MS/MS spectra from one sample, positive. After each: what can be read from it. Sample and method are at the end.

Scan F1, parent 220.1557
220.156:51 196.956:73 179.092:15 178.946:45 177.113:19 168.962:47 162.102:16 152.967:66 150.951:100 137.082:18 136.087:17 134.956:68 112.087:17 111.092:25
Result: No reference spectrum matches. No formula scored well. Retention time: 7.8 min.

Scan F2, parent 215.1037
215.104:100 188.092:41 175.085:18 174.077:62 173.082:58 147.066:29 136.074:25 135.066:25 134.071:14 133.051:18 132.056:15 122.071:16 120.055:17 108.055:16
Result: The ion is C10H11N6+. A better scan would help confirm this. Retention time: 7.8 min.
Peaks:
  215.104: C10H11N6+ precursor
  188.092: C9H10N5+ loss of HCN
  174.077: C8H8N5+ loss of C2H3N
  173.082: C9H9N4+ loss of CH2N2
  147.066: C7H7N4+ loss of C3H4N2
  135.066: C6H7N4+ loss of C4H4N2
  134.071: C7H8N3+ loss of C3H3N3
  133.051: C6H5N4+ loss of C4H6N2
  132.056: C7H6N3+ loss of C3H5N3
  122.071: C6H8N3+ loss of C4H3N3
  120.055: C6H6N3+ loss of C4H5N3
  108.055: C5H6N3+

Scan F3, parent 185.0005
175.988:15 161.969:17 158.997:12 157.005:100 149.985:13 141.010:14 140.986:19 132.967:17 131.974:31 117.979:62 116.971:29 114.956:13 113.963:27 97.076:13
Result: Reads as inorganic or metal-containing ion. Retention time: 7.8 min.

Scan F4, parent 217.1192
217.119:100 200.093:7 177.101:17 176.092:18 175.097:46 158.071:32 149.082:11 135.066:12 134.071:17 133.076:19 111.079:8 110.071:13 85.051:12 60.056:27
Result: Best ion formula, uncertain: C10H13N6+. Retention time: 7.8 min.
Peaks:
  217.119: C10H13N6+ precursor
  200.093: C10H10N5+ loss of NH3
  176.092: C8H10N5+ loss of C2H3N
  175.097: C9H11N4+ loss of CH2N2
  158.071: C9H8N3+ loss of CH5N3
  149.082: C7H9N4+ loss of C3H4N2
  135.066: C6H7N4+ loss of C4H6N2
  134.071: C7H8N3+ loss of C3H5N3
  133.076: C8H9N2+ loss of C2H4N4
  110.071: C5H8N3+

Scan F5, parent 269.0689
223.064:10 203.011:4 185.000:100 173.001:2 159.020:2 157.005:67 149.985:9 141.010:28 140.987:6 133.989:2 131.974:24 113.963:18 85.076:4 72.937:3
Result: Reads as calcium adduct ion (CaC9H18O5Na+). Retention time: 7.8 min.

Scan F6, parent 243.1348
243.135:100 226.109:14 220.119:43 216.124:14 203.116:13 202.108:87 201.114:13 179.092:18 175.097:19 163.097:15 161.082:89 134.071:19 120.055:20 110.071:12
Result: Likely formula C10H16N6 ([M+Na]+, ion C10H16N6Na+). Another ion of the same compound would help confirm this. Retention time: 7.8 min.
Peaks:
  243.135: C10H16N6Na+ precursor
  226.109: C10H13N5Na+ loss of NH3
  216.124: C9H15N5Na+ loss of HCN
  163.097: C8H11N4+ loss of C2H5N2Na
  161.082: C8H9N4+ loss of C2H7N2Na
  134.071: C7H8N3+
  120.055: C6H6N3+
  110.071: C5H8N3+

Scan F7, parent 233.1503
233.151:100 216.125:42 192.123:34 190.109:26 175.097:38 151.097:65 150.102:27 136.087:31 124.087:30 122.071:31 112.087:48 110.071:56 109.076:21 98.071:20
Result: Best ion formula, uncertain: C11H17N6+. Another ion of the same compound would help confirm this. Retention time: 7.8 min.
Peaks:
  233.151: C11H17N6+ precursor
  216.125: C11H14N5+ loss of NH3
  192.123: C9H14N5+ loss of C2H3N
  190.109: C9H12N5+ loss of C2H5N
  175.097: C9H11N4+ loss of C2H6N2
  151.097: C7H11N4+ loss of C4H6N2
  150.102: C8H12N3+ loss of C3H5N3
  136.087: C7H10N3+ loss of C4H7N3
  124.087: C6H10N3+
  122.071: C6H8N3+
  112.087: C5H10N3+
  110.071: C5H8N3+
  109.076: C6H9N2+
  98.071: C4H8N3+

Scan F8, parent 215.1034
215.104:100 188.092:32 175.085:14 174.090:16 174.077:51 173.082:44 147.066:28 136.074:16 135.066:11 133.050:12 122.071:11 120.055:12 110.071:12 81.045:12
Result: The ion is C10H11N6+. A better scan would help confirm this. Retention time: 7.8 min.
Peaks:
  215.104: C10H11N6+ precursor
  188.092: C9H10N5+ loss of HCN
  174.077: C8H8N5+ loss of C2H3N
  173.082: C9H9N4+ loss of CH2N2
  147.066: C7H7N4+ loss of C3H4N2
  135.066: C6H7N4+ loss of C4H4N2
  133.050: C6H5N4+ loss of C4H6N2
  122.071: C6H8N3+ loss of C4H3N3
  120.055: C6H6N3+ loss of C4H5N3
  110.071: C5H8N3+
  81.045: C4H5N2+

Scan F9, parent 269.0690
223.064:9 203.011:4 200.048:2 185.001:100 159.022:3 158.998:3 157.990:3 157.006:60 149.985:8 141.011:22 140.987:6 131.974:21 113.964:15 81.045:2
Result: Reads as calcium adduct ion (CaC9H18O5Na+). Retention time: 7.8 min.

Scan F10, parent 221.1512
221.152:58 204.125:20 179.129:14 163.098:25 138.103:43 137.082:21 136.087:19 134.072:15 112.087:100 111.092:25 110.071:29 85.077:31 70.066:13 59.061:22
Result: Likely formula C10H16N6 ([M+H]+, ion C10H17N6+). Retention time: 7.8 min.
Peaks:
  221.152: C10H17N6+ precursor
  204.125: C10H14N5+ loss of NH3
  179.129: C9H15N4+ loss of CH2N2
  163.098: C8H11N4+ loss of C2H6N2
  138.103: C7H12N3+ loss of C3H5N3
  137.082: C6H9N4+ loss of C4H8N2
  136.087: C7H10N3+ loss of C3H7N3
  134.072: C7H8N3+ loss of C3H9N3
  112.087: C5H10N3+
  111.092: C6H11N2+
  110.071: C5H8N3+
  85.077: C4H9N2+
  70.066: C4H8N+
  59.061: C2H7N2+

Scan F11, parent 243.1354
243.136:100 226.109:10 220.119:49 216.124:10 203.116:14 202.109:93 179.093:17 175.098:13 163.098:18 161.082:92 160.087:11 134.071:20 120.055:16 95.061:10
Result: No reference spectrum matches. No formula scored well. Precursor loses NH3 to 226.109, HCN to 216.124. Small ions: 95.061 C5H7N2+. Retention time: 7.8 min.

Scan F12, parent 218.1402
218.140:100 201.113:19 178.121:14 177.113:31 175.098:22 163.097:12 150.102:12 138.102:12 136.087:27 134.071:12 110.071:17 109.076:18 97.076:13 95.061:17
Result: Best ion formula, uncertain: C11H16N5+. A better scan would help confirm this. Retention time: 7.8 min.
Peaks:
  218.140: C11H16N5+ precursor
  201.113: C11H13N4+ loss of NH3
  175.098: C9H11N4+ loss of C2H5N
  163.097: C8H11N4+ loss of C3H5N
  150.102: C8H12N3+ loss of C3H4N2
  138.102: C7H12N3+ loss of C4H4N2
  136.087: C7H10N3+ loss of C4H6N2
  134.071: C7H8N3+ loss of C4H8N2
  110.071: C5H8N3+
  109.076: C6H9N2+
  97.076: C5H9N2+
  95.061: C5H7N2+

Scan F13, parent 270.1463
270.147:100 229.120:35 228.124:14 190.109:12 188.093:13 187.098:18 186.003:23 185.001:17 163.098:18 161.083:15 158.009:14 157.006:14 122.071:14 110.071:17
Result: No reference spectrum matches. No formula scored well. Retention time: 7.8 min.

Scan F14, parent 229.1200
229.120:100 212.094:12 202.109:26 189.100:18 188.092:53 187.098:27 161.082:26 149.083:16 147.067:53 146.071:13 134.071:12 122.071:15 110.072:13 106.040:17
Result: Best ion formula, uncertain: C11H13N6+. Retention time: 7.8 min.
Peaks:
  229.120: C11H13N6+ precursor
  212.094: C11H10N5+ loss of NH3
  202.109: C10H12N5+ loss of HCN
  188.092: C9H10N5+ loss of C2H3N
  187.098: C10H11N4+ loss of CH2N2
  161.082: C8H9N4+ loss of C3H4N2
  149.083: C7H9N4+ loss of C4H4N2
  147.067: C7H7N4+ loss of C4H6N2
  146.071: C8H8N3+ loss of C3H5N3
  134.071: C7H8N3+ loss of C4H5N3
  122.071: C6H8N3+
  110.072: C5H8N3+
  106.040: C5H4N3+

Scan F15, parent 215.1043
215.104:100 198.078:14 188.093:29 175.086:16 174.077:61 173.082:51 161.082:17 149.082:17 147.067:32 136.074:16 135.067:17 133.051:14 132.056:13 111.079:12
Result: The ion is C10H11N6+. A better scan would help confirm this. Retention time: 7.8 min.
Peaks:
  215.104: C10H11N6+ precursor
  198.078: C10H8N5+ loss of NH3
  188.093: C9H10N5+ loss of HCN
  174.077: C8H8N5+ loss of C2H3N
  173.082: C9H9N4+ loss of CH2N2
  161.082: C8H9N4+ loss of C2H2N2
  149.082: C7H9N4+ loss of C3H2N2
  147.067: C7H7N4+ loss of C3H4N2
  135.067: C6H7N4+ loss of C4H4N2
  133.051: C6H5N4+ loss of C4H6N2
  132.056: C7H6N3+ loss of C3H5N3

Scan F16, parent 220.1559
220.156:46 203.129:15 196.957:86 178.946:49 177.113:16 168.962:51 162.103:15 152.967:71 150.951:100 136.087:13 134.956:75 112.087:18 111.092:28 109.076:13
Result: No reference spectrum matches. No formula scored well. Precursor loses NH3 to 203.129. Small ions: 111.092 C6H11N2+, 109.076 C6H9N2+. Retention time: 7.8 min.

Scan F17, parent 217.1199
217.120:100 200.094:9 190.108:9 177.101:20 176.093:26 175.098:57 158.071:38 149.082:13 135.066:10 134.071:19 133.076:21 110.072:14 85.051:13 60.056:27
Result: Best ion formula, uncertain: C10H13N6+. Retention time: 7.9 min.
Peaks:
  217.120: C10H13N6+ precursor
  200.094: C10H10N5+ loss of NH3
  190.108: C9H12N5+ loss of HCN
  176.093: C8H10N5+ loss of C2H3N
  175.098: C9H11N4+ loss of CH2N2
  158.071: C9H8N3+ loss of CH5N3
  149.082: C7H9N4+ loss of C3H4N2
  135.066: C6H7N4+ loss of C4H6N2
  134.071: C7H8N3+ loss of C3H5N3
  133.076: C8H9N2+ loss of C2H4N4
  110.072: C5H8N3+

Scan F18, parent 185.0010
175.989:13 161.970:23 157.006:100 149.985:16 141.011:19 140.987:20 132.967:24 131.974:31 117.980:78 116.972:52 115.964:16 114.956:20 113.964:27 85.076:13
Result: Reads as inorganic or metal-containing ion. Retention time: 7.9 min.

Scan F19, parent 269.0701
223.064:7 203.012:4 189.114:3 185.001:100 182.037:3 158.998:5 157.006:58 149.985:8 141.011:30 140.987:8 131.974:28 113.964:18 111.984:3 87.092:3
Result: Reads as calcium adduct ion (CaC9H18O5Na+). Retention time: 7.9 min.

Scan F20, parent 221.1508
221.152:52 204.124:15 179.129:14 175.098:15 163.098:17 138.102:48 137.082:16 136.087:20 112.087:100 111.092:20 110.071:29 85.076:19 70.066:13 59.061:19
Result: Likely formula C10H16N6 ([M+H]+, ion C10H17N6+). Retention time: 7.9 min.
Peaks:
  221.152: C10H17N6+ precursor
  204.124: C10H14N5+ loss of NH3
  179.129: C9H15N4+ loss of CH2N2
  175.098: C9H11N4+ loss of CH6N2
  163.098: C8H11N4+ loss of C2H6N2
  138.102: C7H12N3+ loss of C3H5N3
  137.082: C6H9N4+ loss of C4H8N2
  136.087: C7H10N3+ loss of C3H7N3
  112.087: C5H10N3+
  111.092: C6H11N2+
  110.071: C5H8N3+
  85.076: C4H9N2+
  70.066: C4H8N+
  59.061: C2H7N2+

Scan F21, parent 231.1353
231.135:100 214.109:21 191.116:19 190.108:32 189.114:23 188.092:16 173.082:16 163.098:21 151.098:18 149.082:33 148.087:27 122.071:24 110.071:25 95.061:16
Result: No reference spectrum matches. Candidate ion formulas, none certain: C11H15N6+ (score 0.31, explains 100%). Precursor loses NH3 to 214.109. Small ions: 95.061 C5H7N2+. Retention time: 7.9 min.

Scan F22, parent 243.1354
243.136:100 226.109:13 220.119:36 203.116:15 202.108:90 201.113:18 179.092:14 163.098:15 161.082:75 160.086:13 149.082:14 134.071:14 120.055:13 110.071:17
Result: Best ion formula, uncertain: C10H16N6Na+. Another ion of the same compound would help confirm this. Retention time: 7.9 min.
Peaks:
  243.136: C10H16N6Na+ precursor
  226.109: C10H13N5Na+ loss of NH3
  163.098: C8H11N4+ loss of C2H5N2Na
  161.082: C8H9N4+ loss of C2H7N2Na
  149.082: C7H9N4+ loss of C3H7N2Na
  134.071: C7H8N3+
  120.055: C6H6N3+
  110.071: C5H8N3+

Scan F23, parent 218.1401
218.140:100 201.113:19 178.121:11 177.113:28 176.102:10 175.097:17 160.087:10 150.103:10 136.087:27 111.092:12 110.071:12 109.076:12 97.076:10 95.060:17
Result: Best ion formula, uncertain: C11H16N5+. A better scan would help confirm this. Retention time: 7.9 min.
Peaks:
  218.140: C11H16N5+ precursor
  201.113: C11H13N4+ loss of NH3
  175.097: C9H11N4+ loss of C2H5N
  160.087: C9H10N3+ loss of C2H6N2
  150.103: C8H12N3+ loss of C3H4N2
  136.087: C7H10N3+ loss of C4H6N2
  111.092: C6H11N2+
  110.071: C5H8N3+
  109.076: C6H9N2+
  97.076: C5H9N2+
  95.060: C5H7N2+

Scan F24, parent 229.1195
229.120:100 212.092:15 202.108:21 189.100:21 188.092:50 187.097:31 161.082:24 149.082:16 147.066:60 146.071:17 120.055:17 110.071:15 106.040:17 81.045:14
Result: Best ion formula, uncertain: C11H13N6+. Retention time: 7.9 min.
Peaks:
  229.120: C11H13N6+ precursor
  212.092: C11H10N5+ loss of NH3
  202.108: C10H12N5+ loss of HCN
  188.092: C9H10N5+ loss of C2H3N
  187.097: C10H11N4+ loss of CH2N2
  161.082: C8H9N4+ loss of C3H4N2
  149.082: C7H9N4+ loss of C4H4N2
  147.066: C7H7N4+ loss of C4H6N2
  146.071: C8H8N3+ loss of C3H5N3
  120.055: C6H6N3+
  110.071: C5H8N3+
  106.040: C5H4N3+
  81.045: C4H5N2+

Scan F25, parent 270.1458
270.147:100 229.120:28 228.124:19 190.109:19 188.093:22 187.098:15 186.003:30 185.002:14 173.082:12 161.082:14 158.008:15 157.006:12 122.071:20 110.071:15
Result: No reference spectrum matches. No formula scored well. Retention time: 7.9 min.

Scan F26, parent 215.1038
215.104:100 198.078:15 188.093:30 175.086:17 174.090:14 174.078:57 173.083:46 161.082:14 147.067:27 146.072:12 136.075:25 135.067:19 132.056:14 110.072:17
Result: Best ion formula, uncertain: C10H11N6+. A better scan would help confirm this. Retention time: 7.9 min.
Peaks:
  215.104: C10H11N6+ precursor
  198.078: C10H8N5+ loss of NH3
  188.093: C9H10N5+ loss of HCN
  174.078: C8H8N5+ loss of C2H3N
  173.083: C9H9N4+ loss of CH2N2
  161.082: C8H9N4+ loss of C2H2N2
  147.067: C7H7N4+ loss of C3H4N2
  146.072: C8H8N3+ loss of C2H3N3
  135.067: C6H7N4+ loss of C4H4N2
  132.056: C7H6N3+ loss of C3H5N3
  110.072: C5H8N3+

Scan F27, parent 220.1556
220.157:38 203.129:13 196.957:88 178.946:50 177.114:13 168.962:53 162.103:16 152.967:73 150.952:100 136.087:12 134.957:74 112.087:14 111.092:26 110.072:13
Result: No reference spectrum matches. No formula scored well. Precursor loses NH3 to 203.129. Small ions: 111.092 C6H11N2+. Retention time: 7.9 min.

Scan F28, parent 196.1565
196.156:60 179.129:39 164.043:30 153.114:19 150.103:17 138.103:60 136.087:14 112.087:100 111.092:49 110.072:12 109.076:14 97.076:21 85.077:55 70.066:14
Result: Best ion formula, uncertain: C9H18N5+. Retention time: 7.9 min.
Peaks:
  196.156: C9H18N5+ precursor
  179.129: C9H15N4+ loss of NH3
  153.114: C7H13N4+ loss of C2H5N
  150.103: C8H12N3+ loss of CH6N2
  138.103: C7H12N3+ loss of C2H6N2
  136.087: C7H10N3+ loss of C2H8N2
  112.087: C5H10N3+ loss of C4H8N2
  111.092: C6H11N2+ loss of C3H7N3
  110.072: C5H8N3+ loss of C4H10N2
  109.076: C6H9N2+ loss of C3H9N3
  97.076: C5H9N2+ loss of C4H9N3
  85.077: C4H9N2+
  70.066: C4H8N+

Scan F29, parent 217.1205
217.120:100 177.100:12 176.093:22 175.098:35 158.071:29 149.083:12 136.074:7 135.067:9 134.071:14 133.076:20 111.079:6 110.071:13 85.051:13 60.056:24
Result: Best ion formula, uncertain: C10H13N6+. Retention time: 7.9 min.
Peaks:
  217.120: C10H13N6+ precursor
  176.093: C8H10N5+ loss of C2H3N
  175.098: C9H11N4+ loss of CH2N2
  158.071: C9H8N3+ loss of CH5N3
  149.083: C7H9N4+ loss of C3H4N2
  135.067: C6H7N4+ loss of C4H6N2
  134.071: C7H8N3+ loss of C3H5N3
  133.076: C8H9N2+ loss of C2H4N4
  110.071: C5H8N3+

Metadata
MS platform: LTQ Orbitrap
Preparation in this study: Pure compounds analysed on an LTQ Orbitrap in positive ionisation mode.
Run details: run type: standard; method: LTQ Orbitrap, positive mode; material: pure plant-derived natural compound
Dataset: MSMS-Chooser-[PF021361-STds]
Tags: Natural Products, Plant isolated compounds, Pure compounds
